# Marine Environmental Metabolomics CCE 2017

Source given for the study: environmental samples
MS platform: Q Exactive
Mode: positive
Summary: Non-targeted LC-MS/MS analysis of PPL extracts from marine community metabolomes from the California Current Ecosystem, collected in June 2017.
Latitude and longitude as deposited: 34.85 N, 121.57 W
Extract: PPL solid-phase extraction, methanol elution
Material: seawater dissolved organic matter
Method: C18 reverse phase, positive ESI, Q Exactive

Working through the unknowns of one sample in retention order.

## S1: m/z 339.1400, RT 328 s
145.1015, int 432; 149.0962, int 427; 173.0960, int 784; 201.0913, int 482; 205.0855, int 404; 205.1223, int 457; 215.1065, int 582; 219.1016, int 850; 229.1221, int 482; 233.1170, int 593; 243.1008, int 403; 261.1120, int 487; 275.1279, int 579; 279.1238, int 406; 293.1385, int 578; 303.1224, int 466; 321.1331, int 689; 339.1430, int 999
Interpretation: Probably not a sample metabolite as such: calcium adduct ion, CaC17H28O2Cl+. (p = 0.50)

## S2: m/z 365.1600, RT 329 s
171.1172, int 270 C13H15+ (loss of C6H10O7); 199.1118, int 285 C14H15O+ (loss of C5H10O6); 213.0909, int 231 C14H13O2+ (loss of C5H12O5); 213.1274, int 239 C15H17O+ (loss of C4H8O6); 227.1077, int 234 C15H15O2+ (loss of C4H10O5); 241.1222, int 365 C16H17O2+ (loss of C3H8O5); 255.1380, int 345 C17H19O2+ (loss of C2H6O5); 273.1143, int 253; 273.1473, int 299; 283.1328, int 285 C18H19O3+ (loss of CH6O4); 287.1279, int 370 C17H19O4+ (loss of C2H6O3); 301.1117, int 235; 301.1433, int 528 C18H21O4+ (loss of CH2O2 + H2O); 305.1402, int 285; 319.1550, int 381 C18H23O5+ (loss of CH2O2); 329.1386, int 376 C19H21O5+ (loss of 2 H2O); 347.1501, int 704 C19H23O6+ (loss of H2O); 365.1606, int 999 precursor
Interpretation: Likely formula C19H24O7 ([M+H]+, ion C19H25O7+). (p = 0.89)

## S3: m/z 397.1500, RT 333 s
96.0808, int 999; 97.0842, int 416; 173.0958, int 159 C12H13O+; 203.1067, int 151 C13H15O2+ (loss of C6H10O7); 213.0916, int 145 C14H13O2+ (loss of C5H12O7); 231.1006, int 155; 259.0969, int 152 C15H15O4+ (loss of C4H10O5); 273.1120, int 167 C16H17O4+ (loss of C3H8O5); 287.1285, int 164 C17H19O4+ (loss of C2H6O5); 301.1067, int 173 C17H17O5+ (loss of C2H8O4); 301.1426, int 155 C18H21O4+ (loss of CH4O5); 315.1582, int 154; 319.1172, int 179 C17H19O6+ (loss of C2H6O3); 319.1533, int 144 C18H23O5+ (loss of CH2O4); 333.1329, int 233 C18H21O6+ (loss of CH2O2 + H2O); 361.1642, int 148; 379.1321, int 226; 397.1490, int 362 precursor
Interpretation: Likely formula C19H24O9 ([M+H]+, ion C19H25O9+). (p = 0.90)

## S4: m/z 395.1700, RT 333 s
96.0808, int 999; 97.0842, int 483; 145.1010, int 181 C11H13+; 173.0965, int 184 C12H13O+; 215.1071, int 197 C14H15O2+ (loss of C6H12O6); 229.1223, int 177 C15H17O2+ (loss of C5H10O6); 243.1384, int 212 C16H19O2+ (loss of C4H8O6); 257.1169, int 200 C16H17O3+ (loss of C4H10O5); 271.1334, int 218 C17H19O3+ (loss of C3H8O5); 285.1476, int 185; 299.1277, int 178 C18H19O4+ (loss of C2H8O4); 313.1427, int 269 C19H21O4+ (loss of CH6O4); 317.1387, int 258 C18H21O5+ (loss of C2H6O3); 331.1542, int 356 C19H23O5+ (loss of CH2O2 + H2O); 349.1639, int 290 C19H25O6+ (loss of CH2O2); 359.1492, int 293 C20H23O6+ (loss of 2 H2O); 377.1601, int 398 C20H25O7+ (loss of H2O); 395.1712, int 475 precursor
Interpretation: Likely formula C20H26O8 ([M+H]+, ion C20H27O8+). (p = 0.92)

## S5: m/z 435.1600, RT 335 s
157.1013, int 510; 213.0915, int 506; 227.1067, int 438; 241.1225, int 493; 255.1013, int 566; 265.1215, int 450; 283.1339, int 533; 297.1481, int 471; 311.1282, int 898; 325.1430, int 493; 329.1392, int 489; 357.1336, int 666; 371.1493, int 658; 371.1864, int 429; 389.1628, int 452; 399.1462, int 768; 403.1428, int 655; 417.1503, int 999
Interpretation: Mass differences fit H2O to 417.1503. Low-mass fragments fit 157.1013 C12H13+.

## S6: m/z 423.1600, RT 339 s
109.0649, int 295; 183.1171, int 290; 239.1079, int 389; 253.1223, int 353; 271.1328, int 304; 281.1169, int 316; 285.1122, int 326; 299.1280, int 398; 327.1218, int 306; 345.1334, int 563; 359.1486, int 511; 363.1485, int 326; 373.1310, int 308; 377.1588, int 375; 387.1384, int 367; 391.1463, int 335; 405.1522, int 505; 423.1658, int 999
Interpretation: Probably not a sample metabolite as such: calcium adduct ion, CaC16H33NO7S+. (p = 0.60)

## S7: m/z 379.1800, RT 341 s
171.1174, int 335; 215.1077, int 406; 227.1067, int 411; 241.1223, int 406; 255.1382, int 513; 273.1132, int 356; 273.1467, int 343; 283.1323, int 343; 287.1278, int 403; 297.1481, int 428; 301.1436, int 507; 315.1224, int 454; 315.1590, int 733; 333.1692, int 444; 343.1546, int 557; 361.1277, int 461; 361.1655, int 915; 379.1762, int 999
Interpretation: Probably not a sample metabolite as such: calcium adduct ion, CaC16H34NO4Cl+. (p = 0.53)

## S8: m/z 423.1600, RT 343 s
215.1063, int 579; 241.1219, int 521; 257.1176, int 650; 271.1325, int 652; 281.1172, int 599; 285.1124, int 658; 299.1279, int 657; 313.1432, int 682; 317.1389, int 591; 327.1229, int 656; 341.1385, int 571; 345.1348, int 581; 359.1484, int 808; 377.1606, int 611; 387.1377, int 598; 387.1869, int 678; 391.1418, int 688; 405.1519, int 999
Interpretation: Reads as metal adduct ion. (p = 0.60)

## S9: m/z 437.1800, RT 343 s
215.1066, int 491 C14H15O2+; 243.1020, int 461 C15H15O3+ (loss of C7H14O6); 253.1219, int 482 C17H17O2+ (loss of C5H12O7); 257.1175, int 471 C16H17O3+ (loss of C6H12O6); 267.1376, int 523 C18H19O2+ (loss of C4H10O7); 285.1124, int 518 C17H17O4+ (loss of C5H12O5); 295.1317, int 482; 299.1277, int 589 C18H19O4+ (loss of C4H10O5); 313.1425, int 757; 327.1604, int 493 C20H23O4+ (loss of C2H6O5); 341.1375, int 672 C20H21O5+ (loss of C2H8O4); 355.1552, int 614 C21H23O5+ (loss of CH6O4); 359.1497, int 571 C20H23O6+ (loss of C2H6O3); 373.1692, int 715; 387.1454, int 475 C21H23O7+ (loss of CH6O2); 401.1573, int 597; 405.1620, int 559; 419.1760, int 999
Interpretation: Likely formula C22H28O9 ([M+H]+, ion C22H29O9+). (p = 0.85)

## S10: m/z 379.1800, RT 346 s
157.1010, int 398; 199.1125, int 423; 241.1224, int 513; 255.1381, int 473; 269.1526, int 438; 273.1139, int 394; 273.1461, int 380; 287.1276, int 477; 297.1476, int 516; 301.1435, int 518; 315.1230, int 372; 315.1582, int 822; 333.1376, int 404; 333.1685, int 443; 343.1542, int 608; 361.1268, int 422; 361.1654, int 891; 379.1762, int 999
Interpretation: Probably not a sample metabolite as such: calcium adduct ion, CaC16H34NO4Cl+. (p = 0.53)

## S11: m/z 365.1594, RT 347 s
157.1009, int 274 C12H13+; 171.1170, int 244 C13H15+ (loss of C6H10O7); 185.0962, int 240 C13H13O+ (loss of C6H12O6); 199.1118, int 293 C14H15O+ (loss of C5H10O6); 241.1223, int 315 C16H17O2+ (loss of C3H8O5); 245.1165, int 263 C15H17O3+ (loss of C4H8O4); 255.1384, int 350 C17H19O2+ (loss of C2H6O5); 259.1332, int 336 C16H19O3+ (loss of C3H6O4); 269.1176, int 260 C17H17O3+ (loss of C2H8O4); 273.1489, int 323 C17H21O3+ (loss of C2H4O4); 283.1326, int 259 C18H19O3+ (loss of CH6O4); 287.1280, int 257 C17H19O4+ (loss of C2H6O3); 301.1434, int 479 C18H21O4+ (loss of CH2O2 + H2O); 319.1540, int 436 C18H23O5+ (loss of CH2O2); 329.1386, int 279 C19H21O5+ (loss of 2 H2O); 333.1357, int 240; 347.1505, int 528; 365.1601, int 999 precursor
Interpretation: Likely formula C19H24O7 ([M+H]+, ion C19H25O7+). (p = 0.87)

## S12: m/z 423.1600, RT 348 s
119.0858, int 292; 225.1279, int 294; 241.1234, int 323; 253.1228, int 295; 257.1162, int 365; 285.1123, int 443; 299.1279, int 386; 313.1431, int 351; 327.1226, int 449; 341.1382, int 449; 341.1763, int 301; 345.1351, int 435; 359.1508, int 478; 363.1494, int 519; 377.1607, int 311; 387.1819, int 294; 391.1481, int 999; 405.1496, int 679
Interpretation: Probably not a sample metabolite as such: calcium adduct ion, CaC16H33NO7S+. A better scan would help confirm this. (p = 0.80)

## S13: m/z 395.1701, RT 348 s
109.0649, int 678 C7H9O+; 201.0906, int 642 C13H13O2+ (loss of C7H14O6); 213.0913, int 680 C14H13O2+ (loss of C6H14O6); 227.1067, int 711 C15H15O2+ (loss of C5H12O6); 273.1129, int 759 C16H17O4+ (loss of C4H10O4); 273.1483, int 617 C17H21O3+ (loss of C3H6O5); 287.1281, int 675 C17H19O4+ (loss of C3H8O4); 291.1220, int 644 C16H19O5+ (loss of C4H8O3); 301.1066, int 647 C17H17O5+ (loss of C3H10O3); 301.1428, int 882 C18H21O4+ (loss of C2H6O4); 315.1218, int 597 C18H19O5+ (loss of C2H8O3); 315.1586, int 930 C19H23O4+ (loss of CH4O4); 319.1179, int 999 C17H19O6+ (loss of C3H8O2); 333.1700, int 697 C19H25O5+ (loss of CH2O3); 351.1447, int 664 C18H23O7+ (loss of C2H4O); 361.1660, int 691; 379.1351, int 639; 379.2591, int 617
Interpretation: Likely formula C20H26O8 ([M+H]+, ion C20H27O8+). (p = 0.79).
Structure candidates for C20H26O8 [M+H]+, most likely first: Glaucarubolone, CC1=CC(=O)C(O)C2(C)C1CC1OC(=O)C(O)C3C(C)C(O)C4(O)OCC13C42: 0.12; COC1C2OC(=O)C3C2C(C)(C)OC32C3OC3C3(CC(C(C)O)C(=O)O3)C12C (in silico): 0.04; something else: 0.84

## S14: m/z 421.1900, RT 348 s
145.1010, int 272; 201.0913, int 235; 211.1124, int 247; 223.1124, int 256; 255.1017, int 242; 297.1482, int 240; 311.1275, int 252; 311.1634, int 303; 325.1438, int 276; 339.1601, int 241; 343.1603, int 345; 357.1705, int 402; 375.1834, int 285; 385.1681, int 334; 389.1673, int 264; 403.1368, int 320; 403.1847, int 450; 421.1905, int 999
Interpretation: Reads as metal adduct ion. (p = 0.62)

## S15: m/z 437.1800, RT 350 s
161.0963, int 547 C11H13O+; 185.0963, int 562 C13H13O+; 187.1122, int 549 C13H15O+; 211.1117, int 552 C15H15O+; 255.1375, int 557 C17H19O2+ (loss of C5H10O7); 267.1387, int 563 C18H19O2+ (loss of C4H10O7); 281.1171, int 557; 313.1431, int 937 C19H21O4+ (loss of C3H8O5); 327.1223, int 595 C19H19O5+ (loss of C3H10O4); 327.1595, int 587 C20H23O4+ (loss of C2H6O5); 341.1393, int 746 C20H21O5+ (loss of C2H8O4); 359.1493, int 551 C20H23O6+ (loss of C2H6O3); 373.1696, int 855; 387.1465, int 572; 391.1761, int 607 C21H27O7+ (loss of CH2O2); 401.1605, int 689 C22H25O7+ (loss of 2 H2O); 405.1599, int 614; 419.1737, int 999
Interpretation: Ion formula probably C22H29O9+. Class: Prenol lipids. (p = 0.82).
Structure candidates for C22H28O9 [M+H]+, most likely first: holocanthone, CC(=O)OC1C(=O)OC2CC3C(C)=CC(=O)C(O)C3(C)C3C4(O)OCC23C1C(C)C4O: 0.38; something else: 0.62

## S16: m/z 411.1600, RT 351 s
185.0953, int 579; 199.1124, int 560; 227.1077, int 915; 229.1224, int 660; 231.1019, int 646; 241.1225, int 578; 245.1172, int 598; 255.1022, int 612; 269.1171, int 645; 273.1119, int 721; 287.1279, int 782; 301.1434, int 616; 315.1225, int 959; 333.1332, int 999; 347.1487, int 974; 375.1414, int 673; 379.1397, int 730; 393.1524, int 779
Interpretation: Probably not a sample metabolite as such: calcium adduct ion, CaC15H33NO7S+. (p = 0.65)

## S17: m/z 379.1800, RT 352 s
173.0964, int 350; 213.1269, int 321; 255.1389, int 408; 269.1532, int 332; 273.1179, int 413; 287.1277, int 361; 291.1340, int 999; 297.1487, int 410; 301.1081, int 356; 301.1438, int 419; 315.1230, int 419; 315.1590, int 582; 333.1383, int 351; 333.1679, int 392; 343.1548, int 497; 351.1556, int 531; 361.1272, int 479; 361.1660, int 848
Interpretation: Reads as metal adduct ion. (p = 0.55)

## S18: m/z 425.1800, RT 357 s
135.0804, int 554 C9H11O+; 215.1070, int 675 C14H15O2+; 241.1236, int 677; 255.1383, int 555 C17H19O2+ (loss of C4H10O7); 269.1171, int 605; 283.1336, int 834 C18H19O3+ (loss of C3H10O6); 287.1270, int 596 C17H19O4+ (loss of C4H10O5); 301.1068, int 545; 301.1430, int 798 C18H21O4+ (loss of C3H8O5); 315.1229, int 597 C18H19O5+ (loss of C3H10O4); 315.1595, int 549 C19H23O4+ (loss of C2H6O5); 329.1377, int 999 C19H21O5+ (loss of C2H8O4); 347.1490, int 741 C19H23O6+ (loss of C2H6O3); 361.1650, int 724 C20H25O6+ (loss of CH2O2 + H2O); 375.1487, int 704; 389.1569, int 667; 393.1594, int 550; 407.1709, int 630 C21H27O8+ (loss of H2O)
Interpretation: Likely formula C21H28O9 ([M+H]+, ion C21H29O9+). (p = 0.89)

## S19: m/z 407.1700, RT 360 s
157.1014, int 148 C12H13+; 215.1075, int 145 C14H15O2+ (loss of C7H12O6); 241.1225, int 182 C16H17O2+ (loss of C5H10O6); 255.1381, int 156 C17H19O2+ (loss of C4H8O6); 269.1171, int 174 C17H17O3+ (loss of C4H10O5); 269.1530, int 171 C18H21O2+ (loss of C3H6O6); 283.1327, int 165 C18H19O3+ (loss of C3H8O5); 297.1478, int 177 C19H21O3+ (loss of C2H6O5); 311.1263, int 166; 315.1584, int 173 C19H23O4+ (loss of C2H4O4); 325.1434, int 171 C20H21O4+ (loss of CH6O4); 329.1388, int 250 C19H21O5+ (loss of C2H6O3); 343.1546, int 277 C20H23O5+ (loss of CH2O2 + H2O); 361.1631, int 232; 371.1490, int 201 C21H23O6+ (loss of 2 H2O); 375.1482, int 202; 389.1578, int 358; 407.1702, int 999 precursor
Interpretation: Likely formula C21H26O8 ([M+H]+, ion C21H27O8+). (p = 0.74)

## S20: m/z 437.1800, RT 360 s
173.0965, int 448 C12H13O+; 199.1119, int 449 C14H15O+; 239.1070, int 430 C16H15O2+ (loss of C6H14O7); 253.1230, int 550 C17H17O2+ (loss of C5H12O7); 281.1165, int 495; 295.1328, int 461 C19H19O3+ (loss of C3H10O6); 299.1273, int 618 C18H19O4+ (loss of C4H10O5); 313.1428, int 586 C19H21O4+ (loss of C3H8O5); 327.1230, int 453 C19H19O5+ (loss of C3H10O4); 341.1394, int 613 C20H21O5+ (loss of C2H8O4); 355.1535, int 506 C21H23O5+ (loss of CH6O4); 359.1497, int 670 C20H23O6+ (loss of C2H6O3); 373.1649, int 580 C21H25O6+ (loss of CH2O2 + H2O); 377.1604, int 439 C20H25O7+ (loss of C2H4O2); 391.1763, int 533 C21H27O7+ (loss of CH2O2); 401.1581, int 898; 405.1609, int 624; 419.1723, int 999
Interpretation: Likely formula C22H28O9 ([M+H]+, ion C22H29O9+). Class: Prenol lipids. (p = 0.84).
Structure candidates for C22H28O9 [M+H]+, most likely first: holocanthone, CC(=O)OC1C(=O)OC2CC3C(C)=CC(=O)C(O)C3(C)C3C4(O)OCC23C1C(C)C4O: 0.21; CCOC(=O)C12OCC34C(CC5C(C)=C(O)C(=O)CC5(C)C3C(O)C1O)OC(=O)CC24: 0.04; something else: 0.75

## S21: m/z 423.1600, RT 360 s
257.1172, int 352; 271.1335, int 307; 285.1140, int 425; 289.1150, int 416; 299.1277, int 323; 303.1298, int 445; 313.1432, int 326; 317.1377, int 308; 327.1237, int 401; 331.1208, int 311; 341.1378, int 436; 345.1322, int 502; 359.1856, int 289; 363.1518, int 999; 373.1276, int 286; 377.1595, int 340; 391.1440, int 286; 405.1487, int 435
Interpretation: Probably not a sample metabolite as such: calcium adduct ion, CaC16H33NO7S+. (p = 0.58)

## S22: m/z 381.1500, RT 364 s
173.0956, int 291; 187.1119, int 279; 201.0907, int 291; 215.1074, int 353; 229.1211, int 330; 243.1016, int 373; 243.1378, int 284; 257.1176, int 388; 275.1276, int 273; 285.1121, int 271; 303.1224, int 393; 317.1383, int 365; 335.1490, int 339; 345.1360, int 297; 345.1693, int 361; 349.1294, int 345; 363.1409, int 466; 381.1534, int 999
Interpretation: Probably not a sample metabolite as such: calcium adduct ion, CaC14H31NO6S+. (p = 0.60)

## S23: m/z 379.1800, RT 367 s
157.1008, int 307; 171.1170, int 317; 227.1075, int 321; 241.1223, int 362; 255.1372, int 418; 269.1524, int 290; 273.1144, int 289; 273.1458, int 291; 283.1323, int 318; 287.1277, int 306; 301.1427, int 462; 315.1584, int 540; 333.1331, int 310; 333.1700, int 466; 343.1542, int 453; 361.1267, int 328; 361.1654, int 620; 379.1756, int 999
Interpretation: Probably not a sample metabolite as such: calcium adduct ion, CaC16H34NO4Cl+. (p = 0.53)

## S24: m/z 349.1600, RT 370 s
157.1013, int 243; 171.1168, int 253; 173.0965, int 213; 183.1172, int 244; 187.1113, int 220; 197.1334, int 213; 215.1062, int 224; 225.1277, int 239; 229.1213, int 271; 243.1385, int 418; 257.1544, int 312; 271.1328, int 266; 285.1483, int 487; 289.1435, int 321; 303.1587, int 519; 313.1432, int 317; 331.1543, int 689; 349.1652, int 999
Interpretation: Low-mass fragments fit 171.1168 C13H15+, 157.1013 C12H13+.

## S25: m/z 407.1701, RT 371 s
227.1069, int 130 C15H15O2+ (loss of C6H12O6); 255.1389, int 155 C17H19O2+ (loss of C4H8O6); 265.1227, int 131 C18H17O2+ (loss of C3H10O6); 267.1385, int 140 C18H19O2+ (loss of C3H8O6); 269.1176, int 142 C17H17O3+ (loss of C4H10O5); 269.1537, int 128 C18H21O2+ (loss of C3H6O6); 283.1327, int 183 C18H19O3+ (loss of C3H8O5); 297.1480, int 190 C19H21O3+ (loss of C2H6O5); 301.1431, int 160 C18H21O4+ (loss of C3H6O4); 311.1274, int 176 C19H19O4+ (loss of C2H8O4); 325.1436, int 172 C20H21O4+ (loss of CH6O4); 329.1389, int 213 C19H21O5+ (loss of C2H6O3); 343.1544, int 229 C20H23O5+ (loss of CH2O2 + H2O); 343.1922, int 136; 361.1638, int 212 C20H25O6+ (loss of CH2O2); 375.1495, int 250; 389.1565, int 336; 407.1692, int 999 precursor
Interpretation: Likely formula C21H26O8 ([M+H]+, ion C21H27O8+). (p = 0.83)
